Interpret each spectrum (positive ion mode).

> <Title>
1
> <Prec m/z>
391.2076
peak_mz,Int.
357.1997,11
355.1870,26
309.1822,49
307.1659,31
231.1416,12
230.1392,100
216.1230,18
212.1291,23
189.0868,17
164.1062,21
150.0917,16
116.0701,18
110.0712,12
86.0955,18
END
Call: Losses from the precursor: 2 H2O to 355.1870. Likely formula C17H30N2O8 ([M+H]+, ion C17H31N2O8+). Class: Carboxylic acids and derivatives. This scan alone may not settle the call. Retention time: 134 s.
Possible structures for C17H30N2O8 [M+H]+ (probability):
- CC(C)CC(NCC(=O)C(O)C(O)C(O)CO)C(=O)N1CCCC1C(=O)O (in silico), p=0.16
- something else, p=0.84

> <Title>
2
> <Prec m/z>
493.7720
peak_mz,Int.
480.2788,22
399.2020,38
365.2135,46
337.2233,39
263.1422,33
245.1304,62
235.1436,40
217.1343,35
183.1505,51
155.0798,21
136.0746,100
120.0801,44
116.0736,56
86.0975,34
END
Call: Small ions: 120.0801 C8H10N+. Retention time: 189 s.

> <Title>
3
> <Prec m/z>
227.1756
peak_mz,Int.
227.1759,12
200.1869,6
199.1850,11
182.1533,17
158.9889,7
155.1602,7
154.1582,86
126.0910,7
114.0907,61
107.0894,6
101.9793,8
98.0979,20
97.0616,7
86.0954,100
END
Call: Losses from the precursor: CH3NO to 182.1533. Composition C12H23N2O2+; not identified further. Class: Carboxylic acids and derivatives. This scan alone may not settle the call. Retention time: 191 s.

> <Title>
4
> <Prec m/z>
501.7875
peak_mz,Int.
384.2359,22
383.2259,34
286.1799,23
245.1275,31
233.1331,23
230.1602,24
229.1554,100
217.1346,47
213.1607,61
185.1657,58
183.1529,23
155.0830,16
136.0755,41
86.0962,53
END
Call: Small ions: 86.0962 C5H12N+. Retention time: 199 s.

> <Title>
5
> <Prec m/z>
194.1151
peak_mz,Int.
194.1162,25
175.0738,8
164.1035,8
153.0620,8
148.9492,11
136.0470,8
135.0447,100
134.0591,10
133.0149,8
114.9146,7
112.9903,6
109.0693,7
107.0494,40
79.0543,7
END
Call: Not annotated. Retention time: 252 s.

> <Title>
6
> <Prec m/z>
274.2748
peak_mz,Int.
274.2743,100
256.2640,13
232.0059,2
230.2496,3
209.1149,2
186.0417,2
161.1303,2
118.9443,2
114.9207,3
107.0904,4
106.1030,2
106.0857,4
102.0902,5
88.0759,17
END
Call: Losses from the precursor: H2O to 256.2640. [M+H]+ of C16H35NO2; a weak lead is Lauryldiethanolamine, CCCCCCCCCCCCN(CCO)CCO or something close to it. Retention time: 262 s.

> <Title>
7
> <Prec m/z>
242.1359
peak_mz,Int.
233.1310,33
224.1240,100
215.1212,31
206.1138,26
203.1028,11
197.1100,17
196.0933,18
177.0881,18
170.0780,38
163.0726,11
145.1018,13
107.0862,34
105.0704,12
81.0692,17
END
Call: Losses from the precursor: 2 H2O to 206.1138, C2H6O to 196.0933. Retention time: 294 s.

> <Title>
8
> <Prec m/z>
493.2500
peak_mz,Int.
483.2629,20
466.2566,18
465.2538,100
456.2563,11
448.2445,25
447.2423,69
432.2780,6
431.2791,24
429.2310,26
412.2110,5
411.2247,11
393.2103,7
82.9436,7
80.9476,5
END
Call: Losses from the precursor: CO to 465.2538, CH2O2 to 447.2423. Retention time: 297 s.

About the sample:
Organism or sample type: Propionibacterium humerusii
Mass spectrometer: maXis
Study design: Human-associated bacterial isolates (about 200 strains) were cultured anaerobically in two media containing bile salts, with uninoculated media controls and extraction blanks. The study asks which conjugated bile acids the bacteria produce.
Sample metadata: extract: methanol; medium: reinforced clostridial medium with bile salts; method: polar C18 reverse phase, positive ESI, maXis Q-ToF; time: 72 h anaerobic incubation; material: bacterial culture; strain: Propionibacterium acnes HL037PA2
Data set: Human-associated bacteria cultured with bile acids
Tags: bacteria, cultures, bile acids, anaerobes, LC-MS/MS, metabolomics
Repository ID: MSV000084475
